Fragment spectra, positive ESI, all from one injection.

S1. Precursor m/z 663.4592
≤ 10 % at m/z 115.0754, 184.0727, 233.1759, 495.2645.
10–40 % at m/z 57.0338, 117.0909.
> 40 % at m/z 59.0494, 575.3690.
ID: By mass alone: 117.0909 C6H13O2+, 115.0754 C6H11O2+, 59.0494 C3H7O+, 57.0338 C3H5O+. tR 4.0 min.

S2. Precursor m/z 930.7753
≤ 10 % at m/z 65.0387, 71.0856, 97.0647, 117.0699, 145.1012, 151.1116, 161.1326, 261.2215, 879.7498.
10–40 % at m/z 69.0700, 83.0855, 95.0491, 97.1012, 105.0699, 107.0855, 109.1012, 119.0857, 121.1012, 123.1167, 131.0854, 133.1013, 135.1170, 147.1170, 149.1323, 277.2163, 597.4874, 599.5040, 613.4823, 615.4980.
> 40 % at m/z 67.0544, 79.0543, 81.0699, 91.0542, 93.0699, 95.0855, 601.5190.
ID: Likely formula C57H100O8 ([M+NH4]+, ion C57H104NO8+). Estimated probability 0.85. tR 5.4 min.
Peak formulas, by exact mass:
  615.4980 = C39H67O5+
  613.4823 = C39H65O5+
  601.5190 = C39H69O4+
  599.5040 = C39H67O4+
  597.4874 = C39H65O4+
  277.2163 = C18H29O2+
  261.2215 = C18H29O+
  161.1326 = C12H17+
  151.1116 = C10H15O+
  149.1323 = C11H17+
  147.1170 = C11H15+
  145.1012 = C11H13+
  135.1170 = C10H15+
  133.1013 = C10H13+
  131.0854 = C10H11+
  123.1167 = C9H15+
  121.1012 = C9H13+
  119.0857 = C9H11+
  117.0699 = C9H9+
  109.1012 = C8H13+
  107.0855 = C8H11+
  105.0699 = C8H9+
  97.1012 = C7H13+
  97.0647 = C6H9O+
  95.0855 = C7H11+
  95.0491 = C6H7O+
  93.0699 = C7H9+
  91.0542 = C7H7+
  83.0855 = C6H11+
  81.0699 = C6H9+
  79.0543 = C6H7+
  71.0856 = C5H11+
  69.0700 = C5H9+
  67.0544 = C5H7+
  65.0387 = C5H5+

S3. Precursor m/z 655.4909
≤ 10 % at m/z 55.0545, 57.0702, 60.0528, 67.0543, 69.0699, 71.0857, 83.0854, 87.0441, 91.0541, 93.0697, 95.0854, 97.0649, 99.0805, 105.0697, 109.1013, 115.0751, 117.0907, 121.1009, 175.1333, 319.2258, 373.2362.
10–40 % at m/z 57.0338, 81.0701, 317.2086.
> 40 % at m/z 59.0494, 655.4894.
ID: Best ion formula, uncertain: C39H68NaO6+. tR 4.1 min.
Peak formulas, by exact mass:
  655.4894 = C39H68NaO6+ (precursor)
  319.2258 = C20H31O3+
  317.2086 = C18H30NaO3+
  175.1333 = C9H19O3+
  121.1009 = C9H13+
  117.0907 = C6H13O2+
  115.0751 = C6H11O2+
  109.1013 = C8H13+
  105.0697 = C8H9+
  99.0805 = C6H11O+
  97.0649 = C6H9O+
  95.0854 = C7H11+
  93.0697 = C7H9+
  91.0541 = C7H7+
  87.0441 = C4H7O2+
  83.0854 = C6H11+
  81.0701 = C6H9+
  71.0857 = C5H11+
  69.0699 = C5H9+
  67.0543 = C5H7+
  59.0494 = C3H7O+
  57.0702 = C4H9+
  57.0338 = C3H5O+
  55.0545 = C4H7+

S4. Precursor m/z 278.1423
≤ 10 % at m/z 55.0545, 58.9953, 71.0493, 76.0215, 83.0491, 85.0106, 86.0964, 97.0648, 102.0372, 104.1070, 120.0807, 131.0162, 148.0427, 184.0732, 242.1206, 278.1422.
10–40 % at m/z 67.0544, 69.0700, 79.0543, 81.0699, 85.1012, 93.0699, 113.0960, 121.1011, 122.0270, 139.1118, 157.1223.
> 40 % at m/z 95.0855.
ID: Best ion formula, uncertain: C12H24NO4S+. Estimated probability 0.51. tR 2.3 min.
Ranked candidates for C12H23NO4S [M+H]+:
  S-(4-hydroxynonanal-3-yl)-cysteine, CCCCCC(O)C(CC=O)SCC(N)C(=O)O (40%)
  something else (60%)
Peak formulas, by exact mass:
  278.1422 = C12H24NO4S+ (precursor)
  242.1206 = C12H20NO2S+ loss of 2 H2O
  157.1223 = C9H17O2+
  148.0427 = C5H10NO2S+
  139.1118 = C9H15O+
  131.0162 = C5H7O2S+
  122.0270 = C3H8NO2S+
  121.1011 = C9H13+
  120.0807 = C8H10N+
  113.0960 = C7H13O+
  104.1070 = C5H14NO+
  102.0372 = C4H8NS+
  97.0648 = C6H9O+
  95.0855 = C7H11+
  93.0699 = C7H9+
  86.0964 = C5H12N+
  85.1012 = C6H13+
  85.0106 = C4H5S+
  83.0491 = C5H7O+
  81.0699 = C6H9+
  79.0543 = C6H7+
  76.0215 = C2H6NS+
  71.0493 = C4H7O+
  69.0700 = C5H9+
  67.0544 = C5H7+
  58.9953 = C2H3S+
  55.0545 = C4H7+

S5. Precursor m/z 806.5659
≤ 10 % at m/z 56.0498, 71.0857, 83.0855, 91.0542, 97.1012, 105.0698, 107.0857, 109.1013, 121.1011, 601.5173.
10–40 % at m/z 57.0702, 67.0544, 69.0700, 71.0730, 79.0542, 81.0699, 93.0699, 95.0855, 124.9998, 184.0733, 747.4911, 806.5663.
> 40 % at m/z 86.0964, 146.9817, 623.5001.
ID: Likely formula C44H82NO8P ([M+Na]+, ion C44H82NNaO8P+). Estimated probability 0.82. tR 5.6 min.
Peak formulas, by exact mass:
  806.5663 = C44H82NNaO8P+ (precursor)
  747.4911 = C41H73NaO8P+ loss of C3H9N
  146.9817 = C2H5NaO4P+
  121.1011 = C9H13+
  109.1013 = C8H13+
  107.0857 = C8H11+
  105.0698 = C8H9+
  97.1012 = C7H13+
  95.0855 = C7H11+
  93.0699 = C7H9+
  91.0542 = C7H7+
  86.0964 = C5H12N+
  83.0855 = C6H11+
  81.0699 = C6H9+
  79.0542 = C6H7+
  71.0857 = C5H11+
  69.0700 = C5H9+
  67.0544 = C5H7+
  57.0702 = C4H9+
  56.0498 = C3H6N+

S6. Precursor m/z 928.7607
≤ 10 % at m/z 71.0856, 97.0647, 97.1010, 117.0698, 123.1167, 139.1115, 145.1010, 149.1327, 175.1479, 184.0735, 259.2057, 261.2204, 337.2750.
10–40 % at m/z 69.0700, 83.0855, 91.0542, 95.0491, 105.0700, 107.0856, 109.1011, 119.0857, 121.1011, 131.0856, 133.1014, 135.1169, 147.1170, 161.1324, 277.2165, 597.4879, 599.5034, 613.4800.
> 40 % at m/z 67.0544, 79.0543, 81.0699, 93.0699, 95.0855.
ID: Best ion formula, uncertain: C57H102NO8+. tR 4.6 min.
Peak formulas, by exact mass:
  599.5034 = C39H67O4+
  597.4879 = C39H65O4+
  277.2165 = C18H29O2+
  261.2204 = C18H29O+
  259.2057 = C18H27O+
  175.1479 = C13H19+
  161.1324 = C12H17+
  149.1327 = C11H17+
  147.1170 = C11H15+
  145.1010 = C11H13+
  139.1115 = C9H15O+
  135.1169 = C10H15+
  133.1014 = C10H13+
  131.0856 = C10H11+
  123.1167 = C9H15+
  121.1011 = C9H13+
  119.0857 = C9H11+
  117.0698 = C9H9+
  109.1011 = C8H13+
  107.0856 = C8H11+
  105.0700 = C8H9+
  97.1010 = C7H13+
  97.0647 = C6H9O+
  95.0855 = C7H11+
  95.0491 = C6H7O+
  93.0699 = C7H9+
  91.0542 = C7H7+
  83.0855 = C6H11+
  81.0699 = C6H9+
  79.0543 = C6H7+
  71.0856 = C5H11+
  69.0700 = C5H9+
  67.0544 = C5H7+

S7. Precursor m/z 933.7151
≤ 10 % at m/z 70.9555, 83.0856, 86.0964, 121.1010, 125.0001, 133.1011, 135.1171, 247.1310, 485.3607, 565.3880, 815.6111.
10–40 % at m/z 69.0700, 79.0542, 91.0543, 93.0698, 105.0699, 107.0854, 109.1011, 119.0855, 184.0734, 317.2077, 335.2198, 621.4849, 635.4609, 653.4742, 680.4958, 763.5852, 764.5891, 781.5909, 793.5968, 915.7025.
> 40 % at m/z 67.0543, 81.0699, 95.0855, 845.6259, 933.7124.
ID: Best ion formula, uncertain: C57H98NaO8+. tR 4.6 min.
Peak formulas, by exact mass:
  933.7124 = C57H98NaO8+ (precursor)
  915.7025 = C57H96NaO7+ loss of H2O
  845.6259 = C52H86NaO7+ loss of C5H12O
  653.4742 = C39H66NaO6+
  621.4849 = C39H66NaO4+
  335.2198 = C18H32NaO4+
  317.2077 = C18H30NaO3+
  247.1310 = C13H20NaO3+
  184.0734 = C9H12O4+•
  135.1171 = C10H15+
  133.1011 = C10H13+
  121.1010 = C9H13+
  119.0855 = C9H11+
  109.1011 = C8H13+
  107.0854 = C8H11+
  105.0699 = C8H9+
  95.0855 = C7H11+
  93.0698 = C7H9+
  91.0543 = C7H7+
  83.0856 = C6H11+
  81.0699 = C6H9+
  79.0542 = C6H7+
  69.0700 = C5H9+
  67.0543 = C5H7+

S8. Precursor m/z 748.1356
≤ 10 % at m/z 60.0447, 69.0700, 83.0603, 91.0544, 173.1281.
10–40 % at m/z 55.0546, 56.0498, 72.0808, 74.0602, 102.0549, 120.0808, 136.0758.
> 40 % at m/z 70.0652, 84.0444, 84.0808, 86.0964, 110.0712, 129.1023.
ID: By mass alone: 136.0758 C8H10NO+, 129.1023 C6H13N2O+, 120.0808 C8H10N+, 110.0712 C5H8N3+, 102.0549 C4H8NO2+, 91.0544 C7H7+, 86.0964 C5H12N+, 84.0808 C5H10N+, 84.0444 C4H6NO+, 83.0603 C4H7N2+, 74.0602 C3H8NO+, 72.0808 C4H10N+, 70.0652 C4H8N+, 56.0498 C3H6N+, 55.0546 C4H7+. tR 6.0 min.

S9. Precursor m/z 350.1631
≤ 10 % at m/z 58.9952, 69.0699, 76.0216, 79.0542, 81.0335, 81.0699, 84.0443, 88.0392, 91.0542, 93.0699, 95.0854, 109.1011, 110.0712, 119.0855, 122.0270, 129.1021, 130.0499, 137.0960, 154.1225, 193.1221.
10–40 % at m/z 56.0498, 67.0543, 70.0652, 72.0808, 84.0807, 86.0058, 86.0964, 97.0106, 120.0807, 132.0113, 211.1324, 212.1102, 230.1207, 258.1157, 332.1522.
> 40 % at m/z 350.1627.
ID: Likely formula C15H27NO6S ([M+H]+, ion C15H28NO6S+). Estimated probability 0.89. tR 2.3 min.
Ranked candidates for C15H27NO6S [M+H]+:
  O=C(CCCCCCCC1NC(C(=O)O)CS1)OCC(O)CO (in silico) (21%)
  something else (79%)
Peak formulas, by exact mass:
  350.1627 = C15H28NO6S+ (precursor)
  332.1522 = C15H26NO5S+ loss of H2O
  258.1157 = C12H20NO3S+ loss of C3H8O3
  230.1207 = C11H20NO2S+
  212.1102 = C11H18NOS+
  211.1324 = C12H19O3+
  193.1221 = C12H17O2+
  154.1225 = C9H16NO+
  137.0960 = C9H13O+
  132.0113 = C4H6NO2S+
  130.0499 = C5H8NO3+
  122.0270 = C3H8NO2S+
  120.0807 = C8H10N+
  119.0855 = C9H11+
  109.1011 = C8H13+
  97.0106 = C5H5S+
  95.0854 = C7H11+
  93.0699 = C7H9+
  91.0542 = C7H7+
  88.0392 = C3H6NO2+
  86.0964 = C5H12N+
  86.0058 = C3H4NS+
  84.0807 = C5H10N+
  84.0443 = C4H6NO+
  81.0699 = C6H9+
  81.0335 = C5H5O+
  79.0542 = C6H7+
  76.0216 = C2H6NS+
  72.0808 = C4H10N+
  70.0652 = C4H8N+
  69.0699 = C5H9+
  67.0543 = C5H7+
  58.9952 = C2H3S+
  56.0498 = C3H6N+

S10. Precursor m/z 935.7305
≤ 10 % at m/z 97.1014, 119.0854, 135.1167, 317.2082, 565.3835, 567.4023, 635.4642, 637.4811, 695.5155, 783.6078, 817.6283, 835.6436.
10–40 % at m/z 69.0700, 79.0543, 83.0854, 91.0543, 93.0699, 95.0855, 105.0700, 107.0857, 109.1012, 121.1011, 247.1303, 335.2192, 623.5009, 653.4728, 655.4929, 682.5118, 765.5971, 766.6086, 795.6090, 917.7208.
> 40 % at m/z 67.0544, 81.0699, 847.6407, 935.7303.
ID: Best ion formula, uncertain: C57H100NaO8+. tR 5.4 min.
Peak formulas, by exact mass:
  935.7303 = C57H100NaO8+ (precursor)
  917.7208 = C57H98NaO7+ loss of H2O
  847.6407 = C52H88NaO7+ loss of C5H12O
  835.6436 = C51H88NaO7+
  795.6090 = C48H84NaO7+
  783.6078 = C47H84NaO7+
  682.5118 = C41H71NaO6+•
  653.4728 = C39H66NaO6+
  635.4642 = C39H64NaO5+
  335.2192 = C18H32NaO4+
  317.2082 = C18H30NaO3+
  247.1303 = C13H20NaO3+
  135.1167 = C10H15+
  121.1011 = C9H13+
  119.0854 = C9H11+
  109.1012 = C8H13+
  107.0857 = C8H11+
  105.0700 = C8H9+
  97.1014 = C7H13+
  95.0855 = C7H11+
  93.0699 = C7H9+
  91.0543 = C7H7+
  83.0854 = C6H11+
  81.0699 = C6H9+
  79.0543 = C6H7+
  69.0700 = C5H9+
  67.0544 = C5H7+

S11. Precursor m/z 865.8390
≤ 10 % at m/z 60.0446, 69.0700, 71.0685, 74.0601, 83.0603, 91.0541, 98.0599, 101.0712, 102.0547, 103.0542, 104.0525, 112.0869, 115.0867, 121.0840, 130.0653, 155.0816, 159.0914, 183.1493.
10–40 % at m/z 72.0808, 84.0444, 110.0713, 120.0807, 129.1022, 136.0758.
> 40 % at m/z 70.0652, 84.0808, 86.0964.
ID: By mass alone: 159.0914 C10H11N2+, 136.0758 C8H10NO+, 130.0653 C9H8N+, 129.1022 C6H13N2O+, 120.0807 C8H10N+, 110.0713 C5H8N3+, 102.0547 C4H8NO2+, 101.0712 C4H9N2O+, 91.0541 C7H7+, 86.0964 C5H12N+, 84.0808 C5H10N+, 84.0444 C4H6NO+, 83.0603 C4H7N2+, 74.0601 C3H8NO+, 72.0808 C4H10N+, 70.0652 C4H8N+, 60.0446 C2H6NO+. tR 2.5 min.

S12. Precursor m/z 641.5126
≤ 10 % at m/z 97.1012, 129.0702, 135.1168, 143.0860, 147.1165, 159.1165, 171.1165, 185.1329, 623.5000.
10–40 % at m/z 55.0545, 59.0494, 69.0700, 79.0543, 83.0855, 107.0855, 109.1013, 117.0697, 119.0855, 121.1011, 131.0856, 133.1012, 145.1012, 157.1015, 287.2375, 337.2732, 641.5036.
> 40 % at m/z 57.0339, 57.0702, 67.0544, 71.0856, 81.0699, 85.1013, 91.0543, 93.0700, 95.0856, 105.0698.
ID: Likely formula C39H70O5 ([M+Na]+, ion C39H70NaO5+). Estimated probability 0.78. tR 4.4 min.
Peak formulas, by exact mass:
  623.5000 = C39H68NaO4+ loss of H2O
  337.2732 = C21H37O3+
  287.2375 = C20H31O+
  185.1329 = C14H17+
  171.1165 = C13H15+
  159.1165 = C12H15+
  157.1015 = C12H13+
  147.1165 = C11H15+
  145.1012 = C11H13+
  143.0860 = C11H11+
  135.1168 = C10H15+
  133.1012 = C10H13+
  131.0856 = C10H11+
  129.0702 = C10H9+
  121.1011 = C9H13+
  119.0855 = C9H11+
  117.0697 = C9H9+
  109.1013 = C8H13+
  107.0855 = C8H11+
  105.0698 = C8H9+
  97.1012 = C7H13+
  95.0856 = C7H11+
  93.0700 = C7H9+
  91.0543 = C7H7+
  85.1013 = C6H13+
  83.0855 = C6H11+
  81.0699 = C6H9+
  79.0543 = C6H7+
  71.0856 = C5H11+
  69.0700 = C5H9+
  67.0544 = C5H7+
  59.0494 = C3H7O+
  57.0702 = C4H9+
  57.0339 = C3H5O+
  55.0545 = C4H7+

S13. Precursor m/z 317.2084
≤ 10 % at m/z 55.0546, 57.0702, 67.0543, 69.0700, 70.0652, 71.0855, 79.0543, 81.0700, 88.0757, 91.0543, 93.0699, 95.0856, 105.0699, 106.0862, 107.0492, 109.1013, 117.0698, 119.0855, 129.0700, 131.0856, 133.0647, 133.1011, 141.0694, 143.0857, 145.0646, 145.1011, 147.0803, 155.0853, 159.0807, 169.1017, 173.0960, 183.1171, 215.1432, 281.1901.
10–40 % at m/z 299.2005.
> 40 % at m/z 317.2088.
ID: By mass alone: 133.1011 C10H13+, 119.0855 C9H11+, 117.0698 C9H9+, 109.1013 C8H13+, 107.0492 C7H7O+, 106.0862 C4H12NO2+, 105.0699 C8H9+, 95.0856 C7H11+, 93.0699 C7H9+, 91.0543 C7H7+, 88.0757 C4H10NO+, 81.0700 C6H9+, 79.0543 C6H7+, 71.0855 C5H11+, 70.0652 C4H8N+, 69.0700 C5H9+, 67.0543 C5H7+, 57.0702 C4H9+, 55.0546 C4H7+. tR 3.0 min.

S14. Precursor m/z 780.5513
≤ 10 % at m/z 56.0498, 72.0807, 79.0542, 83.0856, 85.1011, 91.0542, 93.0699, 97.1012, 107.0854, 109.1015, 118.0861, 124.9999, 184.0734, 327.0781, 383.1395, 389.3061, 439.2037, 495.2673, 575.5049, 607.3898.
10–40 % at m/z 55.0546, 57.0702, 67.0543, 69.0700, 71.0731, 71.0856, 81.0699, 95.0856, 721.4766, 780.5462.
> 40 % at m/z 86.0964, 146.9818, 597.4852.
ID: Likely formula C42H80NO8P ([M+Na]+, ion C42H80NNaO8P+). Likely class: Glycerophospholipids. Estimated probability 0.90. tR 5.1 min.
Peak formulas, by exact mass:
  780.5462 = C42H80NNaO8P+ (precursor)
  721.4766 = C39H71NaO8P+ loss of C3H9N
  575.5049 = C37H67O4+
  389.3061 = C25H41O3+
  146.9818 = C2H5NaO4P+
  118.0861 = C5H12NO2+
  109.1015 = C8H13+
  107.0854 = C8H11+
  97.1012 = C7H13+
  95.0856 = C7H11+
  93.0699 = C7H9+
  91.0542 = C7H7+
  86.0964 = C5H12N+
  85.1011 = C6H13+
  83.0856 = C6H11+
  81.0699 = C6H9+
  79.0542 = C6H7+
  72.0807 = C4H10N+
  71.0856 = C5H11+
  69.0700 = C5H9+
  67.0543 = C5H7+
  57.0702 = C4H9+
  56.0498 = C3H6N+
  55.0546 = C4H7+

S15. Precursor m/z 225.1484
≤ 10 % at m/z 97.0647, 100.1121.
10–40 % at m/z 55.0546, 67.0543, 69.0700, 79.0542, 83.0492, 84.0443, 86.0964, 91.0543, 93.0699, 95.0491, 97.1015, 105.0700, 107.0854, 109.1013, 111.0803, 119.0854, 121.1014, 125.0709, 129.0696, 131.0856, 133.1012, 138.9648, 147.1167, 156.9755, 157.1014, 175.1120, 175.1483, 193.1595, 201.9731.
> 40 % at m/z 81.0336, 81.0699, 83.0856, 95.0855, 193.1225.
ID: Losses from the precursor: CH4O to 193.1225. By mass alone: 147.1167 C11H15+, 133.1012 C10H13+, 121.1014 C9H13+, 119.0854 C9H11+, 111.0803 C7H11O+, 109.1013 C8H13+, 107.0854 C8H11+, 105.0700 C8H9+, 100.1121 C6H14N+, 97.1015 C7H13+, 97.0647 C6H9O+, 95.0855 C7H11+, 95.0491 C6H7O+, 93.0699 C7H9+, 91.0543 C7H7+, 86.0964 C5H12N+, 83.0856 C6H11+, 83.0492 C5H7O+, 81.0699 C6H9+, 81.0336 C5H5O+, 79.0542 C6H7+, 69.0700 C5H9+, 67.0543 C5H7+, 55.0546 C4H7+. tR 3.5 min.

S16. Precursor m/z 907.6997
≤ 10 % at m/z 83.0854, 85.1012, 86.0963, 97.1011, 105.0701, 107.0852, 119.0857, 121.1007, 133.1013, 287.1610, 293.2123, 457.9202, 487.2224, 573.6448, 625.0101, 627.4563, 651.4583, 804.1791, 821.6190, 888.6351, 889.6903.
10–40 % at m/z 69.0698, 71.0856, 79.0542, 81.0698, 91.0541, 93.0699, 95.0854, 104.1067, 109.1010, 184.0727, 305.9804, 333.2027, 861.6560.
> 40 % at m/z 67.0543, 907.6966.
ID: Losses from the precursor: C2H6O to 861.6560. By mass alone: 133.1013 C10H13+, 121.1007 C9H13+, 119.0857 C9H11+, 109.1010 C8H13+, 107.0852 C8H11+, 105.0701 C8H9+, 104.1067 C5H14NO+, 97.1011 C7H13+, 95.0854 C7H11+, 93.0699 C7H9+, 91.0541 C7H7+, 86.0963 C5H12N+, 85.1012 C6H13+, 83.0854 C6H11+, 81.0698 C6H9+, 79.0542 C6H7+, 71.0856 C5H11+, 69.0698 C5H9+, 67.0543 C5H7+. tR 4.9 min.

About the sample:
Species: Mus musculus
Acquired on: Q Exactive
Preparation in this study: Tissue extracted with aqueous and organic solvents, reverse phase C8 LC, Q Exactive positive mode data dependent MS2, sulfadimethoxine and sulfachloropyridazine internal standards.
Treatment: uninfected control
Method: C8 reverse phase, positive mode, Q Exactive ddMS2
Setting: ileum
Material: small intestine tissue
Distance from anus: 10 cm
Time: 12 days post infection
Health: healthy
Dataset: Mice GIMap Small-Intestine Positive
MassIVE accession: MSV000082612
